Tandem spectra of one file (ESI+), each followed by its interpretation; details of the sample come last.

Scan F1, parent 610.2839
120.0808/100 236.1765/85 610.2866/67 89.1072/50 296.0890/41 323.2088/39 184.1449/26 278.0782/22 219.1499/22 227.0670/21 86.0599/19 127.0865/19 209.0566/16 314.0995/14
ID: Small ions: 127.0865 C6H11N2O+, 120.0808 C8H10N+, 89.1072 C4H13N2+, 86.0599 C4H8NO+. Retention 2.6 min.

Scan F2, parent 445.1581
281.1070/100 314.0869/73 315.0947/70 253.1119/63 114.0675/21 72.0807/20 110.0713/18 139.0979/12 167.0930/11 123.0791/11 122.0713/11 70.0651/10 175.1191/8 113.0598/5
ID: Ranked ion formulas (unconfirmed): C18H29N4O5S2+ (97% of fragment height). Small ions: 167.0930 C7H11N4O+, 139.0979 C6H11N4+, 122.0713 C6H8N3+, 110.0713 C5H8N3+, 72.0807 C4H10N+, 70.0651 C4H8N+. Retention 2.7 min.

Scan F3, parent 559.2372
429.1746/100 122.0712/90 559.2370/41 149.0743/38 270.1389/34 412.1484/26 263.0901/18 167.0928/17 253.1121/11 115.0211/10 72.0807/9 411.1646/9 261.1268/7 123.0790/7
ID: C23H39N6O6S2+; most likely C23H38N6O6S2 as [M+H]+. No structure assigned. Confidence 0.83. Retention 2.7 min.
Ranked candidates for C23H38N6O6S2 [M+H]+: CC(=C(CCO)SSCCNC(=O)CCNC(=O)C(O)C(C)(C)CO)N(C=O)Cc1cnc(C)nc1N (in silico) 10%; something else 90%
Peak formulas, by exact mass: 559.2370 precursor; 429.1746 C17H29N6O3S2+; 412.1484 C17H26N5O3S2+; 270.1389 C11H20N5OS+; 263.0901 C12H13N3O4+•; 253.1121 C11H17N4OS+; 167.0928 C7H11N4O+; 149.0743 C5H13N2OS+; 122.0712 C6H8N3+; 115.0211 C5H7OS+; 72.0807 C4H10N+

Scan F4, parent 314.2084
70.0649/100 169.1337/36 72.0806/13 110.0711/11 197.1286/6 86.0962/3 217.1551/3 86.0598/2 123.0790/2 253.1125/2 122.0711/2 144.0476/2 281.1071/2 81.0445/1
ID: Tentatively Pro-Val-Val, CC(C)C(NC(=O)C(NC(=O)C1CCCN1)C(C)C)C(=O)O or a related isomer (C15H27N3O4, [M+H]+). Confidence 0.66. Retention 2.7 min.
Ranked candidates for C15H27N3O4 [M+H]+: Pro-Val-Val, CC(C)C(NC(=O)C(NC(=O)C1CCCN1)C(C)C)C(=O)O 66%; something else 34%
Peak formulas, by exact mass: 197.1286 C10H17N2O2+; 169.1337 C9H17N2O+; 110.0711 C5H8N3+; 72.0806 C4H10N+; 70.0649 C4H8N+

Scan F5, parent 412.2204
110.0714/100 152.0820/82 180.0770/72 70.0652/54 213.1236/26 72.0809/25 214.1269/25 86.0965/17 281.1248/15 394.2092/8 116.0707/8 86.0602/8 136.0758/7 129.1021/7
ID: Ranked ion formulas (unconfirmed): C18H30N5O6+ (92% of fragment height). Small ions: 152.0820 C7H10N3O+, 136.0758 C8H10NO+, 129.1021 C6H13N2O+, 116.0707 C5H10NO2+, 110.0714 C5H8N3+, 86.0965 C5H12N+, 86.0602 C4H8NO+, 72.0809 C4H10N+, 70.0652 C4H8N+. Retention 2.7 min.

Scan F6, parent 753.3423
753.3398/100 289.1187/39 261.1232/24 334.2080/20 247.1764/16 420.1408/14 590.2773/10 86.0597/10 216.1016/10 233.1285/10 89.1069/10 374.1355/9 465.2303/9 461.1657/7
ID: Small ions: 89.1069 C4H13N2+, 86.0597 C4H8NO+. Retention 2.7 min.

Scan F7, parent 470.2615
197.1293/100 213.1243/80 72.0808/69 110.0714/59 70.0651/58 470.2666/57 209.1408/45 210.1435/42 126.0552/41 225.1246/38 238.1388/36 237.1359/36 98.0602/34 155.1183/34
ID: Small ions: 155.1183 C8H15N2O+, 126.0552 C6H8NO2+, 110.0714 C5H8N3+, 98.0602 C5H8NO+, 72.0808 C4H10N+, 70.0651 C4H8N+. Retention 2.7 min.

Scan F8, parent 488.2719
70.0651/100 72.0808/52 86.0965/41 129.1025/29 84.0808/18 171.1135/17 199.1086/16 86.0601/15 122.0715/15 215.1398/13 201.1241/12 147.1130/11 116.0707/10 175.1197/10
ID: Ion formula probably C21H38N5O8+. Another ion of the same compound would help confirm this. Confidence 0.79. Retention 2.7 min.
Peak formulas, by exact mass: 215.1398 C10H19N2O3+; 201.1241 C9H17N2O3+; 199.1086 C9H15N2O3+; 175.1197 C6H15N4O2+; 171.1135 C8H15N2O2+; 147.1130 C6H15N2O2+; 129.1025 C6H13N2O+; 122.0715 C6H8N3+; 116.0707 C5H10NO2+; 86.0965 C5H12N+; 86.0601 C4H8NO+; 84.0808 C5H10N+; 72.0808 C4H10N+; 70.0651 C4H8N+

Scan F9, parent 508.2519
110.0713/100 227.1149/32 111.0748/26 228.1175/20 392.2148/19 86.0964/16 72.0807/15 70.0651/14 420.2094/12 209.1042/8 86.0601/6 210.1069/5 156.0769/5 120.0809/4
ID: C22H34N7O7+; most likely C22H33N7O7 as [M+H]+. No structure assigned. Confidence 0.87. Retention 2.7 min.
Ranked candidates for C22H33N7O7 [M+H]+: CCC(C)C(NC(=O)CNC(=O)C1CCC(=O)N1)C(=O)NC(Cc1cnc[nH]1)C(=O)NC(C)C(=O)O (in silico) 21%; something else 79%
Peak formulas, by exact mass: 392.2148 C15H30N5O7+; 227.1149 C9H15N4O3+; 209.1042 C9H13N4O2+; 156.0769 C6H10N3O2+; 120.0809 C8H10N+; 110.0713 C5H8N3+; 86.0964 C5H12N+; 86.0601 C4H8NO+; 72.0807 C4H10N+; 70.0651 C4H8N+

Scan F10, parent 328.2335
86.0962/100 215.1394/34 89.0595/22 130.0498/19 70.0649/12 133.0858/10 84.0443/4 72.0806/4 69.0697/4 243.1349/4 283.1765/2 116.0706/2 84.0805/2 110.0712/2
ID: Composition C14H34NO7+; not identified further. This scan alone may not settle the call. Confidence 0.95. Retention 2.7 min.
Peak formulas, by exact mass: 89.0595 C4H9O2+

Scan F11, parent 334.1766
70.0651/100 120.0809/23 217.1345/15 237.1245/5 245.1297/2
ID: Tentatively Pro-Phe-Ala, CC(NC(=O)C(Cc1ccccc1)NC(=O)C1CCCN1)C(=O)O or a related isomer (C17H23N3O4, [M+H]+). Confidence 0.68. Retention 2.7 min.
Ranked candidates for C17H23N3O4 [M+H]+: Pro-Phe-Ala, CC(NC(=O)C(Cc1ccccc1)NC(=O)C1CCCN1)C(=O)O 68%; something else 32%
Peak formulas, by exact mass: 237.1245 C12H17N2O3+ (loss of C5H7NO); 217.1345 C13H17N2O+; 120.0809 C8H10N+; 70.0651 C4H8N+

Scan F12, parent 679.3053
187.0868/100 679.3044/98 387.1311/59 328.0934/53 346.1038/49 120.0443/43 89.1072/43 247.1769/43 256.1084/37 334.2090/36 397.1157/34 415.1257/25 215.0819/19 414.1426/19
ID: Ranked ion formulas (unconfirmed): C29H43N8O11+ (100% of fragment height). Small ions: 89.1072 C4H13N2+. Retention 2.7 min.

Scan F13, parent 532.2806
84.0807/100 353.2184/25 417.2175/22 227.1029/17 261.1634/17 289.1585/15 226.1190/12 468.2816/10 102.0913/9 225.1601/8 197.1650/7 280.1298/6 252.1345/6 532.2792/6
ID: Small ions: 102.0913 C5H12NO+, 84.0807 C5H10N+. Retention 2.7 min.

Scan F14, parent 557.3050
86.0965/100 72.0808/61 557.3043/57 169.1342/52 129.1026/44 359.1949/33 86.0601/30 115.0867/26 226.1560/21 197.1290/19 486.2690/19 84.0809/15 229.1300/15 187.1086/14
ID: Ion formula probably C23H41N8O8+. Another ion of the same compound would help confirm this. Confidence 0.51. Retention 2.7 min.
Peak formulas, by exact mass: 557.3043 precursor; 229.1300 C9H17N4O3+; 226.1560 C11H20N3O2+; 197.1290 C10H17N2O2+; 187.1086 C8H15N2O3+; 169.1342 C9H17N2O+; 129.1026 C6H13N2O+; 115.0867 C5H11N2O+; 86.0965 C5H12N+; 86.0601 C4H8NO+; 84.0809 C5H10N+; 72.0808 C4H10N+

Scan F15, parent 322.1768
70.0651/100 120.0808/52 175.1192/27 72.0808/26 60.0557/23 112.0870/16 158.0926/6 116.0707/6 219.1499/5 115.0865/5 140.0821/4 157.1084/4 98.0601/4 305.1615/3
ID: Tentatively Val-Phe-Gly, CC(C)C(N)C(=O)NC(Cc1ccccc1)C(=O)NCC(=O)O or a related isomer (C16H23N3O4, [M+H]+). Confidence 0.50. Retention 2.7 min.
Ranked candidates for C16H23N3O4 [M+H]+: Val-Phe-Gly, CC(C)C(N)C(=O)NC(Cc1ccccc1)C(=O)NCC(=O)O 50%; something else 50%
Peak formulas, by exact mass: 219.1499 C13H19N2O+; 158.0926 C6H12N3O2+; 140.0821 C6H10N3O+; 120.0808 C8H10N+; 116.0707 C5H10NO2+; 115.0865 C5H11N2O+; 112.0870 C5H10N3+; 72.0808 C4H10N+; 70.0651 C4H8N+

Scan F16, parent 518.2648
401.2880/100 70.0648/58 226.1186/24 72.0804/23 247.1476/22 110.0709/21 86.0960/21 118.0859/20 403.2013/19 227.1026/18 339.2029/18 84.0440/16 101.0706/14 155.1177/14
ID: Small ions: 155.1177 C8H15N2O+, 118.0859 C5H12NO2+, 110.0709 C5H8N3+, 101.0706 C4H9N2O+, 86.0960 C5H12N+, 84.0440 C4H6NO+, 72.0804 C4H10N+, 70.0648 C4H8N+. Retention 2.7 min.

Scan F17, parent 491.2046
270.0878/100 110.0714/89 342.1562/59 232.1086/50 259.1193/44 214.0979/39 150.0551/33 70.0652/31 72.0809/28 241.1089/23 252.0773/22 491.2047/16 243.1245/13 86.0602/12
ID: Ion formula probably C25H27N6O5+. Confidence 0.83. Retention 2.7 min.
Peak formulas, by exact mass: 491.2047 precursor; 342.1562 C17H20N5O3+; 270.0878 C14H12N3O3+; 259.1193 C13H15N4O2+; 252.0773 C14H10N3O2+; 243.1245 C13H15N4O+; 241.1089 C13H13N4O+; 232.1086 C12H14N3O2+; 214.0979 C12H12N3O+; 150.0551 C8H8NO2+; 110.0714 C5H8N3+; 86.0602 C4H8NO+; 72.0809 C4H10N+; 70.0652 C4H8N+

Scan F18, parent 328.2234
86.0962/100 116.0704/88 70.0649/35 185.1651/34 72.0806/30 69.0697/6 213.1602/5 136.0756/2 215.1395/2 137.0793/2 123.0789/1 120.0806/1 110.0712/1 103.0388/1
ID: Tentatively Leu-Val-Pro, CC(C)CC(N)C(=O)NC(C(=O)N1CCCC1C(=O)O)C(C)C or a related isomer (C16H29N3O4, [M+H]+). Confidence 0.52. Retention 2.8 min.
Ranked candidates for C16H29N3O4 [M+H]+: Ile-Val-Pro, CCC(C)C(N)C(=O)NC(C(=O)N1CCCC1C(=O)O)C(C)C 10%; Val-Ile-Pro, CCC(C)C(NC(=O)C(N)C(C)C)C(=O)N1CCCC1C(=O)O 8%; Leu-Val-Pro, CC(C)CC(N)C(=O)NC(C(=O)N1CCCC1C(=O)O)C(C)C 6%; Val-Leu-Pro, CC(C)CC(NC(=O)C(N)C(C)C)C(=O)N1CCCC1C(=O)O 4%; something else 72%
Peak formulas, by exact mass: 213.1602 C11H21N2O2+; 185.1651 C10H21N2O+; 116.0704 C5H10NO2+; 86.0962 C5H12N+; 72.0806 C4H10N+; 70.0649 C4H8N+; 69.0697 C5H9+

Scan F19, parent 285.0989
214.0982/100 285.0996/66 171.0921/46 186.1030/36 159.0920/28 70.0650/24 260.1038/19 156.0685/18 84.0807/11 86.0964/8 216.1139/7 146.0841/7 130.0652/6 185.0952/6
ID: Ranked ion formulas (unconfirmed): C14H13N4O3+ (81% of fragment height). If right, neutral C14H12N4O3, [M+H]+. If C14H13N4O3+: assigned ions: 214.0982 C12H12N3O+, 186.1030 C11H12N3+, 171.0921 C11H11N2+, 159.0920 C10H11N2+, 130.0652 C9H8N+, 70.0650 C4H8N+. Retention 2.8 min.

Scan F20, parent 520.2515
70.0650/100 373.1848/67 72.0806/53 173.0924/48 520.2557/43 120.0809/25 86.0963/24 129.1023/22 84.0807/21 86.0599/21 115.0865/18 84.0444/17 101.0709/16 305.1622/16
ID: Ranked ion formulas (unconfirmed): C22H38N3O11+ (100% of fragment height). Small ions: 173.0924 C7H13N2O3+, 129.1023 C6H13N2O+, 120.0809 C8H10N+, 115.0865 C5H11N2O+, 101.0709 C4H9N2O+, 86.0963 C5H12N+, 86.0599 C4H8NO+, 84.0807 C5H10N+, 84.0444 C4H6NO+, 72.0806 C4H10N+, 70.0650 C4H8N+. Retention 2.8 min.

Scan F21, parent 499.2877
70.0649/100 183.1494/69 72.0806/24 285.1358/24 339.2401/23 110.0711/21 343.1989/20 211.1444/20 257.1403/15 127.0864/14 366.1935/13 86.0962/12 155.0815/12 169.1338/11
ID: C22H39N6O7+; most likely C22H38N6O7 as [M+H]+. No structure assigned. Confidence 0.75. Retention 2.8 min.
Peak formulas, by exact mass: 366.1935 C20H24N5O2+; 339.2401 C17H31N4O3+; 257.1403 C14H17N4O+; 211.1444 C11H19N2O2+; 183.1494 C10H19N2O+; 169.1338 C9H17N2O+; 155.0815 C7H11N2O2+; 127.0864 C6H11N2O+; 110.0711 C5H8N3+; 86.0962 C5H12N+; 72.0806 C4H10N+; 70.0649 C4H8N+

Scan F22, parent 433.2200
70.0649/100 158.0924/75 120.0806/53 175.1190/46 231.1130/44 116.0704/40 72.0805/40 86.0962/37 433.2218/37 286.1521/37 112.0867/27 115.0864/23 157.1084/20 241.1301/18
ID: C20H29N6O5+; most likely C20H28N6O5 as [M+H]+. No structure assigned. Confidence 0.74. Retention 2.8 min.
Ranked candidates for C20H28N6O5 [M+H]+: PyroGlu-Phe-Arg, NC(N)=NCCCC(NC(=O)C(Cc1ccccc1)NC(=O)C1CCC(=O)N1)C(=O)O 38%; something else 62%
Peak formulas, by exact mass: 433.2218 precursor; 286.1521 C11H20N5O4+; 241.1301 C10H17N4O3+; 231.1130 C13H15N2O2+; 175.1190 C6H15N4O2+; 158.0924 C6H12N3O2+; 157.1084 C6H13N4O+; 120.0806 C8H10N+; 116.0704 C5H10NO2+; 115.0864 C5H11N2O+; 112.0867 C5H10N3+; 86.0962 C5H12N+; 72.0805 C4H10N+; 70.0649 C4H8N+

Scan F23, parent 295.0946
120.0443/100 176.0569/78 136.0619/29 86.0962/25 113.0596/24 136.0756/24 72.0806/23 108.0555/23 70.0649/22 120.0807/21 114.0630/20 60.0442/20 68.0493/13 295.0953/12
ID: C14H11N6O2+; most likely C14H10N6O2 as [M+H]+. No structure assigned. Confidence 0.78. Retention 2.9 min.
Ranked candidates for C14H12N6O3 [M+H-H2O]+: Pteroic acid, Nc1nc(O)c2nc(CNc3ccc(C(=O)O)cc3)cnc2n1 10%; something else 90%
Peak formulas, by exact mass: 295.0953 precursor; 176.0569 C7H6N5O+; 136.0619 C5H6N5+; 120.0443 C7H6NO+; 108.0555 C5H6N3+; 68.0493 C4H6N+

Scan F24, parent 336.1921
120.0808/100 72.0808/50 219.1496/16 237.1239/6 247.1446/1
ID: C17H26N3O4+; most likely C17H25N3O4 as [M+H]+. No structure assigned. Confidence 1.00. Retention 2.9 min.
Ranked candidates for C17H25N3O4 [M+H]+: Phe-Val-Ala, CC(NC(=O)C(NC(=O)C(N)Cc1ccccc1)C(C)C)C(=O)O 30%; Val-Phe-Ala, CC(NC(=O)C(Cc1ccccc1)NC(=O)C(N)C(C)C)C(=O)O 9%; Val-Ala-Phe, CC(NC(=O)C(N)C(C)C)C(=O)NC(Cc1ccccc1)C(=O)O 4%; something else 57%
Peak formulas, by exact mass: 237.1239 C12H17N2O3+ (loss of C5H9NO); 219.1496 C13H19N2O+; 120.0808 C8H10N+; 72.0808 C4H10N+

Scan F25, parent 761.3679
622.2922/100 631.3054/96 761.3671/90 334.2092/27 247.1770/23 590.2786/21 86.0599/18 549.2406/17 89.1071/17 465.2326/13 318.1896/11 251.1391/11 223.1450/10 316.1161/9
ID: Small ions: 89.1071 C4H13N2+, 86.0599 C4H8NO+. Retention 2.9 min.

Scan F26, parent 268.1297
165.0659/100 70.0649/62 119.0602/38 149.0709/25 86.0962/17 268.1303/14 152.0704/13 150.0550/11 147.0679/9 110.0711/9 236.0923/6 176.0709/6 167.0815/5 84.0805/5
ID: Ion formula probably C12H18N3O4+. Confidence 0.63. Retention 2.9 min.
Peak formulas, by exact mass: 268.1303 precursor; 176.0709 C10H10NO2+ (loss of C2H8N2O2); 167.0815 C8H11N2O2+; 165.0659 C8H9N2O2+; 152.0704 C8H10NO2+; 150.0550 C8H8NO2+; 149.0709 C8H9N2O+; 119.0602 C7H7N2+; 110.0711 C5H8N3+; 86.0962 C5H12N+; 84.0805 C5H10N+; 70.0649 C4H8N+

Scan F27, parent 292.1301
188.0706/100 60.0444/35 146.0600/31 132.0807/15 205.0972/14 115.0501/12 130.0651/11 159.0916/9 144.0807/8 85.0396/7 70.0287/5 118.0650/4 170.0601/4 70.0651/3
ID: Likely NC(CO)C(=O)NC(Cc1c[nH]c2ccccc12)C(=O)O or a close isomer (C14H17N3O4, [M+H]+). Class: Carboxylic acids and derivatives. Confidence 0.74. Retention 2.9 min.
Ranked candidates for C14H17N3O4 [M+H]+: NC(CO)C(=O)NC(Cc1c[nH]c2ccccc12)C(=O)O 74%; something else 26%
Peak formulas, by exact mass: 205.0972 C11H13N2O2+ (loss of C3H5NO2); 188.0706 C11H10NO2+; 159.0916 C10H11N2+; 146.0600 C9H8NO+; 144.0807 C10H10N+; 132.0807 C9H10N+; 130.0651 C9H8N+; 115.0501 C4H7N2O2+; 85.0396 C3H5N2O+; 70.0287 C3H4NO+; 60.0444 C2H6NO+

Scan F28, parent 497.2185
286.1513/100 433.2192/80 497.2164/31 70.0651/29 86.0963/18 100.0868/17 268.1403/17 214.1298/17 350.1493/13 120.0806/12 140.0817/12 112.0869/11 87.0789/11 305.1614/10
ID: Ranked ion formulas (unconfirmed): C21H33N6O6S+ (100% of fragment height). Small ions: 140.0817 C6H10N3O+, 120.0806 C8H10N+, 112.0869 C5H10N3+, 100.0868 C4H10N3+, 86.0963 C5H12N+, 70.0651 C4H8N+. Retention 2.9 min.

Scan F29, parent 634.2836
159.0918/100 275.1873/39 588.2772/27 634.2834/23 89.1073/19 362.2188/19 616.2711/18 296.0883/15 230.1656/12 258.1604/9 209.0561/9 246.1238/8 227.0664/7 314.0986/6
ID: C28H40N7O10+; most likely C28H39N7O10 as [M+H]+. No structure assigned. Confidence 0.80. Retention 2.9 min.
Peak formulas, by exact mass: 634.2834 precursor; 616.2711 C28H38N7O9+ (loss of H2O); 588.2772 C27H38N7O8+ (loss of CH2O2); 275.1873 C15H23N4O+; 258.1604 C15H20N3O+; 246.1238 C13H16N3O2+; 230.1656 C14H20N3+; 227.0664 C9H11N2O5+; 209.0561 C9H9N2O4+; 159.0918 C10H11N2+; 89.1073 C4H13N2+

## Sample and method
Organism or sample type: Burkholderia
Mass spectrometer: Orbitrap ID-X
Study design: Lasso peptide biosynthetic gene clusters were expressed in heterologous hosts (Burkholderia, Escherichia coli, Streptomyces coelicolor). Cultures were grown in different media and extracted with several methods, with empty-vector strains as controls.
Method: Orbitrap ID-X LC-MS/MS
Genotype: empty vector control
Extract: XAD resin
Title: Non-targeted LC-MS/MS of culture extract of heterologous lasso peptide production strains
